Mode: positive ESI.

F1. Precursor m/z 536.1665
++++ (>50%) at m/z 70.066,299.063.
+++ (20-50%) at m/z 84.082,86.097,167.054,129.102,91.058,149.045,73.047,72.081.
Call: By mass alone: 149.045 C5H9O5+, 86.097 C5H12N+, 84.082 C5H10N+, 72.081 C4H10N+, 70.066 C4H8N+. Often a marker: 86.097 (leucine or isoleucine immonium), 84.082 (lysine or pipecolate immonium), 70.066 (proline immonium); isomers are possible.

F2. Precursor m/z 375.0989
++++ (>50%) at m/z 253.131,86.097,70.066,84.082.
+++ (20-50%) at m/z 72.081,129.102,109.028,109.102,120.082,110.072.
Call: [M+Na]+ of C16H20N2O5S; best candidate, uncertain: Benzylpenicilloic acid, CC1(C)SC(C(NC(=O)Cc2ccccc2)C(=O)O)NC1C(=O)O. Likely class: Carboxylic acids and derivatives. This ion alone may not settle the call.
Peaks:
- m/z 253.131 C13H19NO4+•
- m/z 120.082 C8H10N+
- m/z 109.102 C8H13+
- m/z 109.028 C6H5O2+
- m/z 86.097 C5H12N+
- m/z 84.082 C5H10N+
- m/z 72.081 C4H10N+
- m/z 70.066 C4H8N+

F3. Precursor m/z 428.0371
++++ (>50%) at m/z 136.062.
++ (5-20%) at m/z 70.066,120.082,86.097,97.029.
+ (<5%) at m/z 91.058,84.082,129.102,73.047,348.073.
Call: Likely Adenosine 5'-diphosphate, Nc1ncnc2c1ncn2C1OC(COP(=O)(O)OP(=O)(O)O)C(O)C1O or a close isomer (C10H15N5O10P2, [M+H]+). Likely class: Purine nucleotides.
Peaks:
- m/z 136.062 C5H6N5+
- m/z 129.102 C6H13N2O+
- m/z 120.082 C8H10N+
- m/z 97.029 C5H5O2+
- m/z 86.097 C5H12N+
- m/z 84.082 C5H10N+
- m/z 70.066 C4H8N+
Ranked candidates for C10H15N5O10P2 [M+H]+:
- Adenosine 5'-diphosphate, Nc1ncnc2c1ncn2C1OC(COP(=O)(O)OP(=O)(O)O)C(O)C1O 36%
- Adenosine 3',5'-diphosphate, Nc1ncnc2c1ncn2C1OC(COP(=O)(O)O)C(OP(=O)(O)O)C1O 6%
- something else 58%

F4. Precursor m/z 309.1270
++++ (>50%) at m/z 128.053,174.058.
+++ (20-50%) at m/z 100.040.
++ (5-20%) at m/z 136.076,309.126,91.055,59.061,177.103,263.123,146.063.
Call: [M+H]+ of C15H20N2O3S, probably benzylpenilloic acid, CC1(C)SC(CNC(=O)Cc2ccccc2)NC1C(=O)O. Likely class: Carboxylic acids and derivatives.
Peaks:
- m/z 309.126 precursor
- m/z 263.123 C14H19N2OS+ (CH2O2 lost)
- m/z 177.103 C10H13N2O+
- m/z 174.058 C7H12NO2S+ (*CC1NC(C(=O)O)C(C)(C)S1)
- m/z 146.063 C6H12NOS+
- m/z 136.076 C8H10NO+ (*NC(=O)Cc1ccccc1)
- m/z 128.053 C6H10NS+
- m/z 100.040 C4H6NO2+
- m/z 91.055 C7H7+ benzyl/tropylium
- m/z 59.061 C2H7N2+
Ranked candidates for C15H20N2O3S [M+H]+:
- benzylpenilloic acid, CC1(C)SC(CNC(=O)Cc2ccccc2)NC1C(=O)O 78%
- something else 22%

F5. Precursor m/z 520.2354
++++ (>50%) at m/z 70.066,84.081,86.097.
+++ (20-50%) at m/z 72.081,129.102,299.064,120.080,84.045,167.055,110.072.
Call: By mass alone: 86.097 C5H12N+, 84.081 C5H10N+, 84.045 C4H6NO+, 72.081 C4H10N+, 70.066 C4H8N+. Often a marker: 86.097 (leucine or isoleucine immonium), 84.081 (lysine or pipecolate immonium), 84.045 (glutamate or glutamine fragment); isomers are possible.

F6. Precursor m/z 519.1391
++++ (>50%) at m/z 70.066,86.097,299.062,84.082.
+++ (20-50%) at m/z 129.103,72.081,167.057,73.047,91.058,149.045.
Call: By mass alone: 149.045 C5H9O5+, 129.103 C6H13N2O+, 86.097 C5H12N+, 84.082 C5H10N+, 72.081 C4H10N+, 70.066 C4H8N+. Often a marker: 86.097 (leucine or isoleucine immonium), 84.082 (lysine or pipecolate immonium), 70.066 (proline immonium); isomers are possible.

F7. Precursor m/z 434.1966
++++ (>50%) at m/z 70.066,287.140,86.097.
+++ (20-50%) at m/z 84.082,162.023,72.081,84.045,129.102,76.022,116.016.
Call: Ion C18H32N3O7S+, likely [M+H]+ of C18H31N3O7S; structure open. Likely class: Carboxylic acids and derivatives. This scan alone may not settle the call.
Peaks:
- m/z 287.140 C16H19N2O3+
- m/z 162.023 C5H8NO3S+
- m/z 129.102 C6H13N2O+
- m/z 116.016 C4H6NOS+
- m/z 86.097 C5H12N+
- m/z 84.082 C5H10N+
- m/z 84.045 C4H6NO+
- m/z 76.022 C2H6NS+
- m/z 72.081 C4H10N+
- m/z 70.066 C4H8N+
Ranked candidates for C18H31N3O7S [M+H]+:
- CCCCCC(=O)CCSCC(NC(=O)CCC(N)C(=O)O)C(=O)NCC(=O)O (in silico) 17%
- CCCCCC(CC=O)SCC(NC(=O)CCC(N)C(=O)O)C(=O)NCC(=O)O 3%
- something else 80%

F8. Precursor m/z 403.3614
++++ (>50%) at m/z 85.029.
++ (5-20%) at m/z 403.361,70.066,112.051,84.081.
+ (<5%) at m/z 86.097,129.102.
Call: By mass alone: 112.051 C4H6N3O+, 85.029 C4H5O2+, 84.081 C5H10N+, 70.066 C4H8N+.

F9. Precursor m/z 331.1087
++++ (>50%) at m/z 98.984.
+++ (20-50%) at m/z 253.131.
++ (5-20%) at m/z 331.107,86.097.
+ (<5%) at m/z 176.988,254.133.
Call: [M+Na]+ of C15H20N2O3S, probably benzylpenilloic acid, CC1(C)SC(CNC(=O)Cc2ccccc2)NC1C(=O)O. Likely class: Carboxylic acids and derivatives. This ion alone may not settle the call.
Peaks:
- m/z 331.107 precursor
- m/z 86.097 C5H12N+

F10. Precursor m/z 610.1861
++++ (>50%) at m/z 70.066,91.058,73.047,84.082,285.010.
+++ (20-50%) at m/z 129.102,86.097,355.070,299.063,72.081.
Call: Reads as siloxane background ion.

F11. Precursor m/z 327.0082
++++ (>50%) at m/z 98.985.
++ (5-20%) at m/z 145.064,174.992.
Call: Ion formula C9H19Cl3O4P+; adduct and structure open. This scan alone may not settle the call.

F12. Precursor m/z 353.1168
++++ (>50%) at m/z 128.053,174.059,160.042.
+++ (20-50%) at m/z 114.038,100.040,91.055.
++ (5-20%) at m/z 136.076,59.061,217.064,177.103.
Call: [M+H]+ of C16H20N2O5S; best candidate, uncertain: Benzylpenicilloic acid, CC1(C)SC(C(NC(=O)Cc2ccccc2)C(=O)O)NC1C(=O)O. Likely class: Carboxylic acids and derivatives.
Peaks:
- m/z 177.103 C10H13N2O+
- m/z 174.059 C7H12NO2S+
- m/z 136.076 C8H10NO+
- m/z 128.053 C6H10NS+
- m/z 114.038 C5H8NS+
- m/z 100.040 C4H6NO2+
- m/z 91.055 C7H7+
- m/z 59.061 C2H7N2+
Ranked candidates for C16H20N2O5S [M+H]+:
- Benzylpenicilloic acid, CC1(C)SC(C(NC(=O)Cc2ccccc2)C(=O)O)NC1C(=O)O 69%
- CC1(C)C(C(=O)O)N2C(=O)C(NC(=O)Cc3ccccc3)C2[SH]1O 7%
- something else 24%

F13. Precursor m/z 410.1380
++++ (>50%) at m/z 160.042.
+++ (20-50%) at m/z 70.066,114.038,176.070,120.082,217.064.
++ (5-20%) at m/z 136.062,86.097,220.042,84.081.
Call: Ion C18H24N3O6S+, likely [M+H]+ of C18H23N3O6S; structure open.
Peaks:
- m/z 120.082 C8H10N+
- m/z 114.038 C5H8NS+
- m/z 86.097 C5H12N+
- m/z 84.081 C5H10N+
- m/z 70.066 C4H8N+

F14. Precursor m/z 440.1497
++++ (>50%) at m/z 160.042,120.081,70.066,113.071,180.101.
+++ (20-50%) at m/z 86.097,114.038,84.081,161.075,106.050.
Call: By mass alone: 120.081 C8H10N+, 113.071 C5H9N2O+, 106.050 C3H8NO3+, 86.097 C5H12N+, 84.081 C5H10N+, 70.066 C4H8N+. Often a marker: 120.081 (phenylalanine immonium), 84.081 (lysine or pipecolate immonium), 70.066 (proline immonium); isomers are possible. Tentative formulas, best first: C20H22N7O3S+, score 0.16.

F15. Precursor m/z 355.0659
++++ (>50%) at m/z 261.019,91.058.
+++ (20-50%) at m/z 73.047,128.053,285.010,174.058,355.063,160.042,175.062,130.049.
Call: Unassigned.

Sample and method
Species named by the depositors: Rattus norvegicus
MS platform: Thermo Q Exactive HF-X Orbitrap
Preparation in this study: Cells washed with PBS, quenched in methanol, extracted with methanol:water 4:1 by freeze-thaw, reconstituted in methanol:water 7:3. HSS T3 reversed-phase UPLC, Q Exactive HF-X, positive and negative ESI, full scan m/z 75-1000 with data-dependent MS2.
Run details: method: positive ion mode, reversed phase HSS T3; material: Rat H9C2 cell line; chromatography: Reversed phase; ACQUITY UPLC HSS T3 (100 x 2.1mm,1.8um)
Project: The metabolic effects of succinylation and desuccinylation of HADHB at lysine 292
